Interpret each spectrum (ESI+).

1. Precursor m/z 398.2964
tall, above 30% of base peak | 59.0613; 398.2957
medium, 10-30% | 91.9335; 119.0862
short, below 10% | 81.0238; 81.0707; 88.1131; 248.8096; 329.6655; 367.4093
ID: Fragments with one fitting formula: 119.0862 C9H11+, 88.1131 C5H14N+, 81.0707 C6H9+, 59.0613 C2H7N2+. No confident formula. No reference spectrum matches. Retention time: 184 s.

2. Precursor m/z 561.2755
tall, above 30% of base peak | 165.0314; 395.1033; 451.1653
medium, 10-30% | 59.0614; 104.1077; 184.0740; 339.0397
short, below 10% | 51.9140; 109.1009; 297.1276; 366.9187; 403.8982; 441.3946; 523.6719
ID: Fragments with one fitting formula: 104.1077 C5H14NO+, 59.0614 C2H7N2+. No confident formula. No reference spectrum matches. Retention time: 180 s.

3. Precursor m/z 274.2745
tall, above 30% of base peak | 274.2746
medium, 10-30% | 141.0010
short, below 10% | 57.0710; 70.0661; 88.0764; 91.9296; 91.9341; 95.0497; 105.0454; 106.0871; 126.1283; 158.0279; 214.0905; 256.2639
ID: The ion is C16H36NO2+. Retention time: 192 s.

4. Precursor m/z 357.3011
tall, above 30% of base peak | 57.0708 [C4H9+]; 59.0501 [C3H7O+]; 69.0707 [C5H9+]; 81.0708 [C6H9+]; 83.0862 [C6H11+]; 95.0863 [C7H11+]; 103.0760 [C5H11O2+]; 104.0793; 121.1018 [C9H13+]; 203.0470; 259.1096; 265.2531 [C18H33O+ (C3H8O3 lost)]
medium, 10-30% | 71.0864 [C5H11+]; 357.2960
ID: C21H41O4+; most likely C21H40O4 as [M+H]+. No structure assigned. Class: Glycerolipids. (p = 0.98). Retention time: 180 s.

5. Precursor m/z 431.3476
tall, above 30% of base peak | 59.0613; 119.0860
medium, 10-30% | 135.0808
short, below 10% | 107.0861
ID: Tentative formulas, best first: C23H47N2O5+ (score 0.77, explains 80%). The first would be C23H46N2O5 as [M+H]+. If C23H47N2O5+: peaks explained: 135.0808 C9H11O+, 119.0860 C9H11+, 107.0861 C8H11+, 59.0613 C2H7N2+. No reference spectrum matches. Retention time: 188 s.

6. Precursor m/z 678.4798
tall, above 30% of base peak | 71.0864 [C5H11+]; 89.0605 [C4H9O2+]; 133.0864 [C6H13O3+]; 661.4536 [C35H65O11+ (NH3 lost)]; 678.4799 [precursor]
medium, 10-30% | 57.0708 [C4H9+]; 85.1020 [C6H13+]; 87.0449 [C4H7O2+]; 121.0653 [C8H9O+]; 147.0809 [C10H11O+]; 177.1128 [C8H17O4+]; 247.2060 [C17H27O+]; 291.2322 [C19H31O2+]
short, below 10% | 165.0918 [C10H13O2+]
ID: Tentatively CC(C)CCCCCCc1ccc(OCCOCCOCCOCCOCCOCCOCCOCCOCCOCCO)cc1 or a related isomer (C35H64O11, [M+NH4]+). (p = 0.52). Retention time: 192 s.
Ranked candidates for C35H64O11 [M+NH4]+: CCCCCCCCCc1ccc(OCCOCCOCCOCCOCCOCCOCCOCCOCCOCCO)cc1, p=29% | CCCCCCC(C)(C)c1ccc(OCCOCCOCCOCCOCCOCCOCCOCCOCCOCCO)cc1, p=14% | CC(C)C(C)CC(C)(C)c1ccc(OCCOCCOCCOCCOCCOCCOCCOCCOCCOCCO)cc1, p=6% | CC(C)CCCCCCc1ccc(OCCOCCOCCOCCOCCOCCOCCOCCOCCOCCO)cc1, p=3% | none of these, p=48%

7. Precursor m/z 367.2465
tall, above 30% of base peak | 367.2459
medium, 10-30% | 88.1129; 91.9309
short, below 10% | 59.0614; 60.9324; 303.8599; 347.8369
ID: The ion is C19H36NaO5+. This ion alone may not settle the call. Retention time: 170 s.

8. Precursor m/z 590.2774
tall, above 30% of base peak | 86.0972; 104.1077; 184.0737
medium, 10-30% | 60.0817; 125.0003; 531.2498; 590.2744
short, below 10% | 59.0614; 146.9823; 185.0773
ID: Fragments with one fitting formula: 104.1077 C5H14NO+, 86.0972 C5H12N+, 60.0817 C3H10N+, 59.0614 C2H7N2+. No confident formula. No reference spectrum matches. Retention time: 184 s.

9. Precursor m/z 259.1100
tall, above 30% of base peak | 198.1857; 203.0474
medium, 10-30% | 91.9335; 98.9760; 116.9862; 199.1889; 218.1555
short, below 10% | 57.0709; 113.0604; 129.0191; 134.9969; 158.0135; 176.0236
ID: Ion formula probably C12H20O4P+. Some main peaks are unassigned, so the spectrum may be mixed. Retention time: 179 s.

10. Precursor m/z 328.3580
tall, above 30% of base peak | 230.2482 [C14H32NO+ (C7H14 lost)]; 328.3581 [precursor]
medium, 10-30% | 57.0708 [C4H9+]; 91.9316; 129.0187
short, below 10% | 59.0614; 71.0864 [C5H11+]; 98.9850; 129.0414; 139.0030; 157.0130; 319.2230
ID: C21H46NO+; most likely C21H45NO as [M+H]+. No structure assigned. (p = 0.78). Retention time: 193 s.

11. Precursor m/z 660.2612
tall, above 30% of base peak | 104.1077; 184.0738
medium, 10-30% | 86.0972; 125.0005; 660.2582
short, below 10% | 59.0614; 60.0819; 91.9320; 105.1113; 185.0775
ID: Fragments with one fitting formula: 104.1077 C5H14NO+, 86.0972 C5H12N+, 59.0614 C2H7N2+. No confident formula. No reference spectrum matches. Retention time: 177 s.

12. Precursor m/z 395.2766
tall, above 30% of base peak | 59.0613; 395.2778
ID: The ion is C21H40NaO5+. This ion alone may not settle the call. Some main peaks are unassigned, so the spectrum may be mixed. Retention time: 188 s.

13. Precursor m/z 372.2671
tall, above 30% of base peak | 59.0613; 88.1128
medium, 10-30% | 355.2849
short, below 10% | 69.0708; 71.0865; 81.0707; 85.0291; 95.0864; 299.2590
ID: Fragments with one fitting formula: 95.0864 C7H11+, 88.1128 C5H14N+, 85.0291 C4H5O2+, 59.0613 C2H7N2+. No confident formula. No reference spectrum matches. Retention time: 177 s.

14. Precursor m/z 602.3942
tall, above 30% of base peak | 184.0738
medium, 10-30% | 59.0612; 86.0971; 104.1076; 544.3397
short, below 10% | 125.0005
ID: Fragments with one fitting formula: 104.1076 C5H14NO+, 86.0971 C5H12N+, 59.0612 C2H7N2+. No confident formula. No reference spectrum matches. Retention time: 187 s.

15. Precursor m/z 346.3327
tall, above 30% of base peak | 284.2954 [C18H38NO+ (C2H6O2 lost)]; 346.3321 [precursor]
medium, 10-30% | 88.0765 [C4H10NO+]
short, below 10% | 57.0708 [C4H9+]; 59.0612; 70.0660 [C4H8N+]; 71.0863 [C5H11+]; 102.0920 [C5H12NO+]; 285.2987; 328.3216 [C20H42NO2+ (H2O lost)]
ID: Tentatively 2-[2-(2-hydroxyethoxy)ethyl-tetradecylamino]ethanol, CCCCCCCCCCCCCCN(CCO)CCOCCO or a related isomer (C20H43NO3, [M+H]+). (p = 0.54). Retention time: 170 s.
Ranked candidates for C20H43NO3 [M+H]+: 2-[2-(2-hydroxyethoxy)ethyl-tetradecylamino]ethanol, CCCCCCCCCCCCCCN(CCO)CCOCCO, p=54% | none of these, p=46%

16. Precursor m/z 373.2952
tall, above 30% of base peak | 59.0613; 69.0708 [C5H9+]; 83.0863 [C6H11+]; 85.0292 [C4H5O2+]; 85.1020 [C6H13+]; 95.0863 [C7H11+]; 97.1018 [C7H13+]; 113.0968 [C7H13O+]; 299.2585 [C18H35O3+ (C3H6O2 lost)]; 355.2849 [C21H39O4+ (H2O lost)]
medium, 10-30% | 57.0708 [C4H9+]; 81.0707 [C6H9+]; 109.1018 [C8H13+]; 356.2887
ID: A weak lead: MG 18:1;O, C21H40O5, [M+H]+. (p = 0.77). Retention time: 186 s.

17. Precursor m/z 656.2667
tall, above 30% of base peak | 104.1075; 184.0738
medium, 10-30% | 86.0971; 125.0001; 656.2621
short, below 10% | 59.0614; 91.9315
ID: Fragments with one fitting formula: 104.1075 C5H14NO+, 86.0971 C5H12N+, 59.0614 C2H7N2+. No confident formula. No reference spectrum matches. Retention time: 170 s.

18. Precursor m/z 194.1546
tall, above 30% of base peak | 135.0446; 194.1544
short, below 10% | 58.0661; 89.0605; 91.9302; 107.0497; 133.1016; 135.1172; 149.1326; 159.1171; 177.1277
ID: C12H20NO+; most likely C12H19NO as [M+H]+. No structure assigned. Retention time: 177 s.

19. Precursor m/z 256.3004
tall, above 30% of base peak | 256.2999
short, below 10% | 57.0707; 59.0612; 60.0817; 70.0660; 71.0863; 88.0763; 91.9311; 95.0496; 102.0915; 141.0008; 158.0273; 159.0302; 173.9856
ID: The ion is C17H38N+. Retention time: 178 s.

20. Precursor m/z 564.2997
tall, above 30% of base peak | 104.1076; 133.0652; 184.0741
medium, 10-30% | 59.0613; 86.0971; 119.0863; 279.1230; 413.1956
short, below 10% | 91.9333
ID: Fragments with one fitting formula: 119.0863 C9H11+, 104.1076 C5H14NO+, 86.0971 C5H12N+, 59.0613 C2H7N2+. No confident formula. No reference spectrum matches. Retention time: 173 s.

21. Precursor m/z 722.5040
tall, above 30% of base peak | 71.0864 [C5H11+]; 89.0605 [C4H9O2+]; 133.0863 [C6H13O3+]; 722.5066 [precursor]
medium, 10-30% | 57.0709 [C4H9+]; 85.1020 [C6H13+]; 87.0449 [C4H7O2+]; 121.0652 [C8H9O+]; 177.1127 [C8H17O4+]; 247.2059 [C17H27O+]; 291.2319 [C19H31O2+]; 705.4813 [C37H69O12+ (NH3 lost)]
short, below 10% | 131.0708 [C6H11O3+]; 147.0810 [C10H11O+]
ID: Tentatively CCCCCCCCCc1ccc(OCCOCCOCCOCCOCCOCCOCCOCCOCCOCCOCCO)cc1 or a related isomer (C37H68O12, [M+NH4]+). Class: Phenol ethers. (p = 0.52). Retention time: 189 s.
Ranked candidates for C37H68O12 [M+NH4]+: CCCCCCCCCc1ccc(OCCOCCOCCOCCOCCOCCOCCOCCOCCOCCOCCO)cc1, p=37% | CCCCCCC(C)(C)c1ccc(OCCOCCOCCOCCOCCOCCOCCOCCOCCOCCOCCO)cc1, p=11% | CCC(C)CCC(CC)c1ccc(OCCOCCOCCOCCOCCOCCOCCOCCOCCOCCOCCO)cc1, p=6% | none of these, p=46%

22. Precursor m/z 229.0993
tall, above 30% of base peak | 95.0498; 173.0367 [C7H10O3P+ (C4H8 lost)]
medium, 10-30% | 57.0708 [C4H9+]; 95.0862 [C7H11+]; 109.1020 [C8H13+]
short, below 10% | 81.0707 [C6H9+]; 91.0548 [C7H7+]; 91.9291; 91.9345; 119.0853 [C9H11+]; 175.1490; 185.1031; 186.0591; 229.1012 [precursor]
ID: C11H18O3P+; most likely C11H17O3P as [M+H]+. No structure assigned. (p = 0.82). Retention time: 175 s.
Ranked candidates for C11H17O3P [M+H]+: (4-tert-butylphenoxy)-methylphosphinic acid, CC(C)(C)c1ccc(OP(C)(=O)O)cc1, p=10% | [butoxy(methyl)phosphoryl]oxybenzene, CCCCOP(C)(=O)Oc1ccccc1, p=5% | none of these, p=85%

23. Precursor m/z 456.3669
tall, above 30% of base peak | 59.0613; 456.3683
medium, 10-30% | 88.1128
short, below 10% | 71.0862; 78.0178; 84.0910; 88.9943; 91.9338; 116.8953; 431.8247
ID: Fragments with one fitting formula: 88.1128 C5H14N+, 71.0862 C5H11+, 59.0613 C2H7N2+. No confident formula. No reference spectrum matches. Retention time: 169 s.

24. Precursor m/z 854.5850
tall, above 30% of base peak | 71.0864 [C5H11+]; 89.0604 [C4H9O2+]; 133.0863 [C6H13O3+]; 854.5837 [precursor]
medium, 10-30% | 85.1018 [C6H13+]; 87.0449 [C4H7O2+]; 121.0652 [C8H9O+]; 177.1126 [C8H17O4+]; 247.2060 [C17H27O+]; 291.2324 [C19H31O2+]; 837.5620 [C43H81O15+ (NH3 lost)]
short, below 10% | 91.0550 [C7H7+]; 135.0807 [C9H11O+]; 147.0806 [C10H11O+]
ID: Tentatively CCCCCCCCCc1ccc(OCCOCCOCCOCCOCCOCCOCCOCCOCCOCCOCCOCCOCCOCCO)cc1 or a related isomer (C43H80O15, [M+NH4]+). (p = 0.52). Retention time: 183 s.
Ranked candidates for C43H80O15 [M+NH4]+: CCCCCCCCCc1ccc(OCCOCCOCCOCCOCCOCCOCCOCCOCCOCCOCCOCCOCCOCCO)cc1, p=33% | CCC(C)CCC(CC)c1ccc(OCCOCCOCCOCCOCCOCCOCCOCCOCCOCCOCCOCCOCCOCCO)cc1, p=6% | CCCCCCC(C)(C)c1ccc(OCCOCCOCCOCCOCCOCCOCCOCCOCCOCCOCCOCCOCCOCCO)cc1, p=4% | none of these, p=57%

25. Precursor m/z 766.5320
tall, above 30% of base peak | 71.0864 [C5H11+]; 89.0605 [C4H9O2+]; 133.0863 [C6H13O3+]; 766.5332 [precursor]
medium, 10-30% | 57.0708 [C4H9+]; 85.1020 [C6H13+]; 87.0449 [C4H7O2+]; 121.0652 [C8H9O+]; 147.0809 [C10H11O+]; 177.1128 [C8H17O4+]; 247.2059 [C17H27O+]; 291.2318 [C19H31O2+]; 749.5060 [C39H73O13+ (NH3 lost)]
short, below 10% | 175.0970 [C8H15O4+]
ID: Tentatively CCCCCCCCCc1ccc(OCCOCCOCCOCCOCCOCCOCCOCCOCCOCCOCCOCCO)cc1 or a related isomer (C39H72O13, [M+NH4]+). (p = 0.52). Retention time: 188 s.
Ranked candidates for C39H72O13 [M+NH4]+: CCCCCCCCCc1ccc(OCCOCCOCCOCCOCCOCCOCCOCCOCCOCCOCCOCCO)cc1, p=33% | CCCCCCC(C)(C)c1ccc(OCCOCCOCCOCCOCCOCCOCCOCCOCCOCCOCCOCCO)cc1, p=4% | none of these, p=63%

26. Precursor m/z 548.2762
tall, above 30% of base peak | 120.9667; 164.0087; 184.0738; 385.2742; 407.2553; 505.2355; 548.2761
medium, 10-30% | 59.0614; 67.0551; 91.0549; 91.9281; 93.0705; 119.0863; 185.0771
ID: The ion is C27H44NNaO7P+. Retention time: 181 s.

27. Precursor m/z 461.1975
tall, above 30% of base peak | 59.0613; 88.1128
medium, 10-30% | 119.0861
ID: Fragments with one fitting formula: 119.0861 C9H11+, 88.1128 C5H14N+, 59.0613 C2H7N2+. Tentative formulas, best first: C16H33N2O13+ (score 0.19, explains 85%). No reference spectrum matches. Retention time: 183 s.

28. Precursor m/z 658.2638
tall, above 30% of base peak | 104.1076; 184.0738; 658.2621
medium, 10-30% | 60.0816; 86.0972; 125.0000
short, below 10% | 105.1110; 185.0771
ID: Fragments with one fitting formula: 104.1076 C5H14NO+, 86.0972 C5H12N+, 60.0816 C3H10N+. No confident formula. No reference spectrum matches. Retention time: 180 s.

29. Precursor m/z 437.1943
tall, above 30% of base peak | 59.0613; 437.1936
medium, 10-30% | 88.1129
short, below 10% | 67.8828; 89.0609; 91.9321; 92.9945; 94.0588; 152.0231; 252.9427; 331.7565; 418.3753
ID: Fragments with one fitting formula: 89.0609 C4H9O2+, 88.1129 C5H14N+, 59.0613 C2H7N2+. No confident formula. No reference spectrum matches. Retention time: 192 s.

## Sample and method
Sample origin: Homo sapiens
Instrument: Q-Exactive
Preparation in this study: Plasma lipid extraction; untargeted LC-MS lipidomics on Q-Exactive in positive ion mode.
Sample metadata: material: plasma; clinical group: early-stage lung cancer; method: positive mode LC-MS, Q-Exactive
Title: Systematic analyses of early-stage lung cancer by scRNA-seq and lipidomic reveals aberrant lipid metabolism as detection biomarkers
